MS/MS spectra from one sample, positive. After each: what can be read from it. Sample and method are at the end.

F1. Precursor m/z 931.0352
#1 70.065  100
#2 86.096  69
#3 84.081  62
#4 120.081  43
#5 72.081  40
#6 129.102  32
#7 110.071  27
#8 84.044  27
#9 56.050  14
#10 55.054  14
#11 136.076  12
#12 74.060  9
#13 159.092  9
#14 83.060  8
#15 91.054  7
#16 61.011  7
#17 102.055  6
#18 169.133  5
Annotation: Fragments with one fitting formula: 169.133 C9H17N2O+, 159.092 C10H11N2+, 136.076 C8H10NO+, 129.102 C6H13N2O+, 120.081 C8H10N+, 110.071 C5H8N3+, 102.055 C4H8NO2+, 91.054 C7H7+, 86.096 C5H12N+, 84.081 C5H10N+, 84.044 C4H6NO+, 83.060 C4H7N2+, 74.060 C3H8NO+, 72.081 C4H10N+, 70.065 C4H8N+, 56.050 C3H6N+, 55.054 C4H7+. Formula: undetermined. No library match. It comes off at 5.3 min.

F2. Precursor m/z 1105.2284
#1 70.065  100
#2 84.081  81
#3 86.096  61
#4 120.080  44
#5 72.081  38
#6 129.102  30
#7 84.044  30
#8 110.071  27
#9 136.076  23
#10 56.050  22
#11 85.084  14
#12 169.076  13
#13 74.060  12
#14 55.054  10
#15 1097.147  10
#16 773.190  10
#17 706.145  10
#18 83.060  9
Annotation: Fragments with one fitting formula: 136.076 C8H10NO+, 129.102 C6H13N2O+, 120.080 C8H10N+, 110.071 C5H8N3+, 86.096 C5H12N+, 84.081 C5H10N+, 84.044 C4H6NO+, 83.060 C4H7N2+, 74.060 C3H8NO+, 72.081 C4H10N+, 70.065 C4H8N+, 56.050 C3H6N+, 55.054 C4H7+. Formula: undetermined. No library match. It comes off at 5.3 min.

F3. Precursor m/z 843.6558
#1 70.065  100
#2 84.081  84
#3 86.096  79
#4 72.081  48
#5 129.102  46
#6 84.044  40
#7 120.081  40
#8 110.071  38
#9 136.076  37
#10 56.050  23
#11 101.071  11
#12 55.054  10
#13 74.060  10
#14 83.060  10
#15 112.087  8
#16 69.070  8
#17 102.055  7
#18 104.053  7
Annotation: Fragments with one fitting formula: 136.076 C8H10NO+, 129.102 C6H13N2O+, 120.081 C8H10N+, 112.087 C5H10N3+, 110.071 C5H8N3+, 102.055 C4H8NO2+, 101.071 C4H9N2O+, 86.096 C5H12N+, 84.081 C5H10N+, 84.044 C4H6NO+, 83.060 C4H7N2+, 74.060 C3H8NO+, 72.081 C4H10N+, 70.065 C4H8N+, 69.070 C5H9+, 56.050 C3H6N+, 55.054 C4H7+. Formula: undetermined. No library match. It comes off at 5.3 min.

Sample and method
Organism or sample type: Mus musculus
Instrument: Q Exactive
Material: ileum
Extract: 70% methanol
Data set: BAAT knockout mouse metabolome
